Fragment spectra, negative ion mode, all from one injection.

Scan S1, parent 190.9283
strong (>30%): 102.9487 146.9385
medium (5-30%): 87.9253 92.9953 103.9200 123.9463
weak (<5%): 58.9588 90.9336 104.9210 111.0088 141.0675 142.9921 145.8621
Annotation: Reads as inorganic or metal-containing ion. Estimated probability 0.80. Elutes at 213 s. CE 57.

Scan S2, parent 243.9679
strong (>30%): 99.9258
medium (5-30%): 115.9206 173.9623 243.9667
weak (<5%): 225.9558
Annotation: Reads as inorganic or metal-containing ion. Estimated probability 0.80. Elutes at 211 s. CE 57.

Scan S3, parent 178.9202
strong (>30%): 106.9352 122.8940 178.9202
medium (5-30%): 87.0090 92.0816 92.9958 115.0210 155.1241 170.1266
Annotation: Reads as inorganic or metal-containing ion. Estimated probability 0.80. Elutes at 213 s. CE 57.

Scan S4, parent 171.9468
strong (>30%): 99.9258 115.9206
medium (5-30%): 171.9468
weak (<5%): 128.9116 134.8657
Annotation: Reads as inorganic or metal-containing ion. Estimated probability 0.80. Elutes at 212 s. CE 57.

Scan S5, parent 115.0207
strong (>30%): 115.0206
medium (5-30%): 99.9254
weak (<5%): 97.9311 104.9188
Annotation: Reads as inorganic or metal-containing ion. Estimated probability 0.80. Elutes at 215 s. CE 57.

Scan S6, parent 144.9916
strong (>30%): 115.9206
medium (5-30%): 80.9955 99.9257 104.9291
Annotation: Tentative composition C3HF4O2-. A better scan would help confirm this. Some main peaks are unassigned, so the spectrum may be mixed. The spectrum may be mixed. Elutes at 218 s. CE 57.

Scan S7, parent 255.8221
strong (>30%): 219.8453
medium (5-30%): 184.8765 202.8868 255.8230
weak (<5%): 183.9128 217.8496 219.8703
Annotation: Reads as inorganic or metal-containing ion. Estimated probability 0.80. Elutes at 214 s. CE 57.

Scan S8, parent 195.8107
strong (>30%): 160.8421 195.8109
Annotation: Reads as inorganic or metal-containing ion. Estimated probability 0.65. Elutes at 215 s. CE 57.

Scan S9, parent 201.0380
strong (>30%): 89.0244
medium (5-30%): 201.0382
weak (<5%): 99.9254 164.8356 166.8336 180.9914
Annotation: Tentative composition C6H10NaO6-. Another ion of the same compound would help confirm this. Estimated probability 0.81. Elutes at 217 s. CE 57.

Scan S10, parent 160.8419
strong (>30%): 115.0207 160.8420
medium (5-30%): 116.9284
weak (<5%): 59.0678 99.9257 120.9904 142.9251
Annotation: Reads as inorganic or metal-containing ion. Estimated probability 0.80. Elutes at 217 s. CE 57.

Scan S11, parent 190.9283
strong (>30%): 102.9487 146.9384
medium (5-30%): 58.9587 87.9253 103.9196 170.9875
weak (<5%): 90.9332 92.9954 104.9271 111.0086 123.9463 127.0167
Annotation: Reads as inorganic or metal-containing ion. Estimated probability 0.80. Elutes at 218 s. CE 57.

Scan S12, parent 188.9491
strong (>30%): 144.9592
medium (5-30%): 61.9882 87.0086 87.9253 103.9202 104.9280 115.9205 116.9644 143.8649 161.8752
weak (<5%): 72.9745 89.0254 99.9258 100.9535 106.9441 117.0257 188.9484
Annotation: Reads as inorganic or metal-containing ion. Estimated probability 0.80. Elutes at 212 s. CE 57.

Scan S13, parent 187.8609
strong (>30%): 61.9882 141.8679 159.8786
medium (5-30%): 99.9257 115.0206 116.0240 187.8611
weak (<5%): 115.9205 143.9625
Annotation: Reads as inorganic or metal-containing ion. Estimated probability 0.80. Elutes at 212 s. CE 57.

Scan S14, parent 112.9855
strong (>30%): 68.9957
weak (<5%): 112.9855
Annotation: Mass differences fit CO2 to 68.9957. Tentative composition C2H2NaO4-. Another ion of the same compound would help confirm this. Estimated probability 0.68. Elutes at 212 s. CE 57.

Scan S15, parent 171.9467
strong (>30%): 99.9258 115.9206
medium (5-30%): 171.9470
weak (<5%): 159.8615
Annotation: Reads as inorganic or metal-containing ion. A better scan would help confirm this. Estimated probability 0.78. Elutes at 217 s. CE 57.

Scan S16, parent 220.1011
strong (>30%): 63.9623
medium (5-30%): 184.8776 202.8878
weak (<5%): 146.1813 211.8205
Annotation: Tentative composition C9H18NO3S-. Estimated probability 0.58. Elutes at 218 s. CE 57.

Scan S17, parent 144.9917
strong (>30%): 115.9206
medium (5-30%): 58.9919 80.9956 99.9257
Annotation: Tentative composition C3HF4O2-. A better scan would help confirm this. Some main peaks are unassigned, so the spectrum may be mixed. The spectrum may be mixed. Elutes at 212 s. CE 57.

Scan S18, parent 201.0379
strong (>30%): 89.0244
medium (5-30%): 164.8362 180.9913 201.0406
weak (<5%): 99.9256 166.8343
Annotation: Tentative composition C6H10NaO6-. Another ion of the same compound would help confirm this. Estimated probability 0.81. Elutes at 212 s. CE 57.

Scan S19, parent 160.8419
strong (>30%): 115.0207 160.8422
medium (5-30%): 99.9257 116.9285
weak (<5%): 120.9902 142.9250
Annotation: Reads as inorganic or metal-containing ion. Estimated probability 0.80. Elutes at 213 s. CE 57.

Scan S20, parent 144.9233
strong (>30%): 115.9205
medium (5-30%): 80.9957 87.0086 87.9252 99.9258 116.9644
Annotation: Reads as inorganic or metal-containing ion. A better scan would help confirm this. Estimated probability 0.78. The spectrum may be mixed. Elutes at 216 s. CE 57.

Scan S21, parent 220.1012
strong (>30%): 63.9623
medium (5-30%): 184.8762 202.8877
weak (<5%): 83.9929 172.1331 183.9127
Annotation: Tentative composition C9H18NO3S-. Estimated probability 0.58. Elutes at 214 s. CE 57.

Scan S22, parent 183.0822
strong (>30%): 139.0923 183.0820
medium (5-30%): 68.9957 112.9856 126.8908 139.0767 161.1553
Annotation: Mass differences fit CO2 to 139.0923. Elutes at 213 s. CE 57.

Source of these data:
Instrument: Thermo Q Exactive HF hybrid Orbitrap
Study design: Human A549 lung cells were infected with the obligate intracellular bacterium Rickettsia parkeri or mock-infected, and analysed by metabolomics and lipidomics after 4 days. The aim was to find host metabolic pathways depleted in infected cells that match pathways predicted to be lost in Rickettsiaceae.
Run type: blank
Data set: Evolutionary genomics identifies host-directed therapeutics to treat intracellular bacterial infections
